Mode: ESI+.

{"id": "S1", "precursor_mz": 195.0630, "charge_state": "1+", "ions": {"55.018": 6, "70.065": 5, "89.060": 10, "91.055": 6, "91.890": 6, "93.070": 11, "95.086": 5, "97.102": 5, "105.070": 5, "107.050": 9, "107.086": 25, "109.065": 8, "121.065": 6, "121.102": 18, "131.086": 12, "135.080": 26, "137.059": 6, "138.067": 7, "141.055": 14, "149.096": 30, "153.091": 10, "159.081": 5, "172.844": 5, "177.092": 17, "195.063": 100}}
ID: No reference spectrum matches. No confident formula. Low-mass fragments fit 138.067 C6H8N3O+, 109.065 C7H9O+, 95.086 C7H11+, 93.070 C7H9+, 89.060 C4H9O2+, 55.018 C3H3O+. Possible markers: 89.060 (polyethylene glycol unit). Retention 76 s.

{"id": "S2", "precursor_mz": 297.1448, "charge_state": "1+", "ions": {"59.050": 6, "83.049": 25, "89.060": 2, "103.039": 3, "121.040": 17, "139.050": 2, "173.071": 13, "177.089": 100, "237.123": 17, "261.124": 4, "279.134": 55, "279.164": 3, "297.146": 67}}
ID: Tentative composition C14H21N2O5+. The call may need more than this one scan. (p = 0.59). Retention 61 s.
Peak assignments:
- m/z 297.146 C14H21N2O5+ (precursor)
- m/z 279.134 C14H19N2O4+ (H2O lost)
- m/z 261.124 C14H17N2O3+ (2 H2O lost)
- m/z 237.123 C12H17N2O3+ (C2H4O2 lost)
- m/z 121.040 C6H5N2O+
- m/z 83.049 C5H7O+
- m/z 59.050 C3H7O+

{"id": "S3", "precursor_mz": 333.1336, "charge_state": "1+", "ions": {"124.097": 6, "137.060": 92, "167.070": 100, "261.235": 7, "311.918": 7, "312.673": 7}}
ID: Tentative composition C18H21O6+. (p = 0.89). Retention 77 s.
Peak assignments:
- m/z 167.070 C9H11O3+
- m/z 137.060 C8H9O2+

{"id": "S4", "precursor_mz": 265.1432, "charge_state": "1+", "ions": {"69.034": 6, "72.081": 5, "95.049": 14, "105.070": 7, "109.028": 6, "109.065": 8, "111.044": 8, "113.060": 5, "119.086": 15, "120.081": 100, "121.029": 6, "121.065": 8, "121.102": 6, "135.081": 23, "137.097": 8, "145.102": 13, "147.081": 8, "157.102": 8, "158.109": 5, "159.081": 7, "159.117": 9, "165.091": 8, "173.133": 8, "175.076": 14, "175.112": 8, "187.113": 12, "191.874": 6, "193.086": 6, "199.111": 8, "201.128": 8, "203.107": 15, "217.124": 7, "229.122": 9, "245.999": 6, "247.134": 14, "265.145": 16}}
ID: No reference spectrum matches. No confident formula. Neutral losses: H2O to 247.134, C6H10O4 to 119.086. Low-mass fragments fit 173.133 C13H17+, 165.091 C10H13O2+, 159.117 C12H15+, 145.102 C11H13+, 135.081 C9H11O+, 121.065 C8H9O+, 120.081 C8H10N+, 119.086 C9H11+, 113.060 C6H9O2+, 111.044 C6H7O2+, 109.065 C7H9O+, 109.028 C6H5O2+, 105.070 C8H9+, 95.049 C6H7O+, 69.034 C4H5O+. Possible markers: 120.081 (phenylalanine immonium). Retention 75 s.

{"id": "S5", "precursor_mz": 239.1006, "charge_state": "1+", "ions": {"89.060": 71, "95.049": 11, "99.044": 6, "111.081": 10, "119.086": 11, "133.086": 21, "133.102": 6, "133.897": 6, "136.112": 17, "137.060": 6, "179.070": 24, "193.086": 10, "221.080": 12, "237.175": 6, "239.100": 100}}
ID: Ion C9H16N2NaO4+, likely [M+Na]+ of C9H16N2O4; structure open. (p = 0.73). Retention 57 s.
Peak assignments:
- m/z 239.100 C9H16N2NaO4+ (precursor)
- m/z 137.060 C8H9O2+
- m/z 133.086 C6H13O3+
- m/z 119.086 C9H11+
- m/z 111.081 C7H11O+
- m/z 99.044 C5H7O2+
- m/z 95.049 C6H7O+
- m/z 89.060 C4H9O2+

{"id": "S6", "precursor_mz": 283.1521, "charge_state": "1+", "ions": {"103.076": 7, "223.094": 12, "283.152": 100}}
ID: Tentative composition C13H24NaO5+. A better scan would help confirm this. (p = 0.85). Retention 59 s.
Peak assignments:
- m/z 283.152 C13H24NaO5+ (precursor)
- m/z 223.094 C10H16NaO4+ (C3H8O lost)

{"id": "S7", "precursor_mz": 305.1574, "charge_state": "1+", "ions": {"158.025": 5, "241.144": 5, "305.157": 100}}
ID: The ion is C12H26NaO7+. Another ion of the same compound would help confirm this. Retention 74 s.

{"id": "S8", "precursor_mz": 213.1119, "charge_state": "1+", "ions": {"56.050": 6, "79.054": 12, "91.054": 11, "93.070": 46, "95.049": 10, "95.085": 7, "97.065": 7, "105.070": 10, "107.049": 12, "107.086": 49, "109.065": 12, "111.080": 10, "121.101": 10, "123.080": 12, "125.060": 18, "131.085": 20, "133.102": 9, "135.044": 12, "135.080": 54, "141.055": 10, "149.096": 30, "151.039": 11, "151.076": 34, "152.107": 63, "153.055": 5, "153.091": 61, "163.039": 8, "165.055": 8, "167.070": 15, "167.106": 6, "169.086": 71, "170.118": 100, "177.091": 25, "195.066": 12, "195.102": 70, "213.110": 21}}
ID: The ion is C11H17O4+. (p = 0.99). Retention 74 s.
Peak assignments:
- m/z 213.110 C11H17O4+ (precursor)
- m/z 195.102 C11H15O3+ (H2O lost)
- m/z 177.091 C11H13O2+ (2 H2O lost)
- m/z 169.086 C9H13O3+ (C2H4O lost)
- m/z 167.070 C9H11O3+ (C2H6O lost)
- m/z 165.055 C9H9O3+ (C2H8O lost)
- m/z 153.091 C9H13O2+ (C2H4O2 lost)
- m/z 153.055 C8H9O3+ (C3H8O lost)
- m/z 151.076 C9H11O2+ (C2H6O2 lost)
- m/z 151.039 C8H7O3+ (C3H10O lost)
- m/z 149.096 C10H13O+ (CH2O2 + H2O lost)
- m/z 141.055 C7H9O3+ (C4H8O lost)
- m/z 135.080 C9H11O+ (C2H6O3 lost)
- m/z 135.044 C8H7O2+ (C3H10O2 lost)
- m/z 133.102 C10H13+ (CH4O4 lost)
- m/z 131.085 C10H11+ (CH6O4 lost)
- m/z 125.060 C7H9O2+ (C4H8O2 lost)
- m/z 123.080 C8H11O+ (C3H6O3 lost)
- m/z 121.101 C9H13+ (C2H4O4 lost)
- m/z 111.080 C7H11O+
- m/z 109.065 C7H9O+
- m/z 107.086 C8H11+
- m/z 107.049 C7H7O+
- m/z 105.070 C8H9+
- m/z 97.065 C6H9O+
- m/z 95.085 C7H11+
- m/z 95.049 C6H7O+
- m/z 93.070 C7H9+
- m/z 91.054 C7H7+
- m/z 79.054 C6H7+

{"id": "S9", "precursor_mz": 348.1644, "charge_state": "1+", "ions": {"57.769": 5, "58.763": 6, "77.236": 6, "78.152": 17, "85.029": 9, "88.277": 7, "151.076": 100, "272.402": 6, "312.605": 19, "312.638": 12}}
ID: Tentative composition C15H26NO8+. A better scan would help confirm this. (p = 0.83). Retention 58 s.
Candidates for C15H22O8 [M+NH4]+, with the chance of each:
- 1-(p-Hydroxyphenyl)propylene glycol 4'-glucoside, CC(O)C(O)c1ccc(OC2OC(CO)C(O)C(O)C2O)cc1 (11%)
- none of these (89%)
Peak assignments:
- m/z 151.076 C9H11O2+
- m/z 85.029 C4H5O2+

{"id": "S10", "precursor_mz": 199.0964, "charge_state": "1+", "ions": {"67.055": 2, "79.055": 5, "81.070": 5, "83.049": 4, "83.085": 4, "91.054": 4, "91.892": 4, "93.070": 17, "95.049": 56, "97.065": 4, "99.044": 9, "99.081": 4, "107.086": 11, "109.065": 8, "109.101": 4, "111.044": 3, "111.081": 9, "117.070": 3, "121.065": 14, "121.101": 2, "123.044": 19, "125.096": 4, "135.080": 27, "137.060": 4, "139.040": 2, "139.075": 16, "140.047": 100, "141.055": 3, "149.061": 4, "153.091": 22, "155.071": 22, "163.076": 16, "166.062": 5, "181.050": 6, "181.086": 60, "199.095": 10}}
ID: Ion C10H15O4+, likely [M+H]+ of C10H14O4; structure open. A better scan would help confirm this. (p = 0.78). Retention 58 s.
Peak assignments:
- m/z 199.095 C10H15O4+ (precursor)
- m/z 181.086 C10H13O3+ (H2O lost)
- m/z 163.076 C10H11O2+ (2 H2O lost)
- m/z 155.071 C8H11O3+ (C2H4O lost)
- m/z 153.091 C9H13O2+ (CH2O2 lost)
- m/z 149.061 C9H9O2+ (CH6O2 lost)
- m/z 140.047 C7H8O3+•
- m/z 139.075 C8H11O2+ (C2H4O2 lost)
- m/z 135.080 C9H11O+ (CH2O2 + H2O lost)
- m/z 123.044 C7H7O2+ (C3H8O2 lost)
- m/z 121.065 C8H9O+ (C2H6O3 lost)
- m/z 111.081 C7H11O+ (C3H4O3 lost)
- m/z 109.065 C7H9O+ (C3H6O3 lost)
- m/z 107.086 C8H11+ (C2H4O4 lost)
- m/z 99.081 C6H11O+
- m/z 99.044 C5H7O2+
- m/z 97.065 C6H9O+
- m/z 95.049 C6H7O+
- m/z 93.070 C7H9+
- m/z 91.054 C7H7+
- m/z 81.070 C6H9+
- m/z 79.055 C6H7+

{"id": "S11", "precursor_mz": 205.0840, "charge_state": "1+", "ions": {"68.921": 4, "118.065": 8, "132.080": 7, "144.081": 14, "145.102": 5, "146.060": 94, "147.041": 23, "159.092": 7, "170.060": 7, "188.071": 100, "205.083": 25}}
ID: Tentative composition C10H14NaO3+. Another ion of the same compound would help confirm this. Some main peaks are unassigned, so the spectrum may be mixed. Retention 68 s.

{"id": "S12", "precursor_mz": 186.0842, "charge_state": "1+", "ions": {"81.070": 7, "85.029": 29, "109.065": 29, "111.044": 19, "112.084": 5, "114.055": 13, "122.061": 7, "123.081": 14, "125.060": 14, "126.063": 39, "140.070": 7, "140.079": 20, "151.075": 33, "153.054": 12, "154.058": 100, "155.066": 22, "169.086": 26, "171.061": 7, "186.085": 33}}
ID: The ion is C9H13O4+. What was isolated is the M+1 isotope of that ion. Retention 95 s.

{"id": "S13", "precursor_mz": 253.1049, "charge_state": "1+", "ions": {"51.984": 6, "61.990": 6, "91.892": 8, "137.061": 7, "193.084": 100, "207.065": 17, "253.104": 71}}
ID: Tentative composition C11H18NaO5+. (p = 0.69). Retention 77 s.
Peak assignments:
- m/z 253.104 C11H18NaO5+ (precursor)
- m/z 193.084 C9H14NaO3+ (C2H4O2 lost)
- m/z 137.061 C8H9O2+

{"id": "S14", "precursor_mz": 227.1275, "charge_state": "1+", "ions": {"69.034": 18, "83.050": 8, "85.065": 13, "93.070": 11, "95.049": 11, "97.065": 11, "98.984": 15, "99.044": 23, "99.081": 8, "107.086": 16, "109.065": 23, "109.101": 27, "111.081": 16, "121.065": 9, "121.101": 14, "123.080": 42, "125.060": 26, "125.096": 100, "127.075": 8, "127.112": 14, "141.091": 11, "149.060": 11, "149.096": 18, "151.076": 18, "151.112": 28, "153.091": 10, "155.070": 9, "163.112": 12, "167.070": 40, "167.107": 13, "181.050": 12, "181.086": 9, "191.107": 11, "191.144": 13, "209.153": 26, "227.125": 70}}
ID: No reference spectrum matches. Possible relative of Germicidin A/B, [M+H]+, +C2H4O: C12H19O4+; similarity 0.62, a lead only. Candidate ion formulas, none certain: C12H19O4+ (87% of fragment height). Neutral losses: 2 H2O to 191.107, C2H4O2 to 167.107, CH2O2 + H2O to 163.112. Low-mass fragments fit 167.107 C10H15O2+, 167.070 C9H11O3+, 163.112 C11H15O+, 155.070 C8H11O3+, 151.112 C10H15O+, 151.076 C9H11O2+, 149.096 C10H13O+, 141.091 C8H13O2+, 127.112 C8H15O+, 127.075 C7H11O2+, 125.096 C8H13O+, 125.060 C7H9O2+, 123.080 C8H11O+, 121.101 C9H13+, 121.065 C8H9O+, 111.081 C7H11O+, 109.101 C8H13+, 109.065 C7H9O+, 107.086 C8H11+, 99.081 C6H11O+, 99.044 C5H7O2+, 97.065 C6H9O+, 95.049 C6H7O+, 93.070 C7H9+, 85.065 C5H9O+, 83.050 C5H7O+, 69.034 C4H5O+. Retention 93 s.

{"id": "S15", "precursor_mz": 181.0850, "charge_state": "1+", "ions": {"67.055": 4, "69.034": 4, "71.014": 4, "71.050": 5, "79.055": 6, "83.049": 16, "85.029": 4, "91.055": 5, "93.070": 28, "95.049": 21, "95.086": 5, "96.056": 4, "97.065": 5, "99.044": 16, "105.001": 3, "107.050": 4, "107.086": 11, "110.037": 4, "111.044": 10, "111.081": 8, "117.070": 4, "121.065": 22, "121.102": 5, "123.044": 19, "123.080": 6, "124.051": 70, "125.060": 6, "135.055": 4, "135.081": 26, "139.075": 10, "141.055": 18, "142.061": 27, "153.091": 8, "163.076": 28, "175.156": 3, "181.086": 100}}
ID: Tentative composition C10H13O3+. (p = 0.85). Retention 57 s.
Peak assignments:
- m/z 181.086 C10H13O3+ (precursor)
- m/z 163.076 C10H11O2+ (H2O lost)
- m/z 153.091 C9H13O2+ (CO lost)
- m/z 141.055 C7H9O3+ (C3H4 lost)
- m/z 139.075 C8H11O2+ (C2H2O lost)
- m/z 135.081 C9H11O+ (CH2O2 lost)
- m/z 125.060 C7H9O2+ (C3H4O lost)
- m/z 123.080 C8H11O+ (C2H2O2 lost)
- m/z 123.044 C7H7O2+ (C3H6O lost)
- m/z 121.065 C8H9O+ (C2H4O2 lost)
- m/z 117.070 C9H9+ (CH2O2 + H2O lost)
- m/z 111.081 C7H11O+ (C3H2O2 lost)
- m/z 111.044 C6H7O2+ (C4H6O lost)
- m/z 107.086 C8H11+ (C2H2O3 lost)
- m/z 107.050 C7H7O+ (C3H6O2 lost)
- m/z 99.044 C5H7O2+ (C5H6O lost)
- m/z 97.065 C6H9O+ (C4H4O2 lost)
- m/z 95.086 C7H11+ (C3H2O3 lost)
- m/z 95.049 C6H7O+ (C4H6O2 lost)
- m/z 93.070 C7H9+ (C3H4O3 lost)
- m/z 91.055 C7H7+ (C3H6O3 lost)
- m/z 85.029 C4H5O2+ (C6H8O lost)
- m/z 83.049 C5H7O+ (C5H6O2 lost)
- m/z 79.055 C6H7+
- m/z 71.050 C4H7O+
- m/z 71.014 C3H3O2+
- m/z 69.034 C4H5O+
- m/z 67.055 C5H7+

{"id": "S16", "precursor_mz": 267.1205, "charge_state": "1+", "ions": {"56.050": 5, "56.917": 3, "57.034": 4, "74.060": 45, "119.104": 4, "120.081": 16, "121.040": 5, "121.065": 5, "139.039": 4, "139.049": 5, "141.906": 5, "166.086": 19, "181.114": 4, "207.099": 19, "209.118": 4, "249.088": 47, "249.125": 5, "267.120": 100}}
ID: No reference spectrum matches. No confident formula. Neutral losses: C2H4O2 to 207.099. Low-mass fragments fit 120.081 C8H10N+, 74.060 C3H8NO+. Possible markers: 120.081 (phenylalanine immonium). Retention 56 s.

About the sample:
Sample origin: Homo sapiens
Instrument: Q Exactive
Material: skin swab
Title: Pharm vs Control Skin study
Tags: Skin, Metabolomics, Drugs
Repository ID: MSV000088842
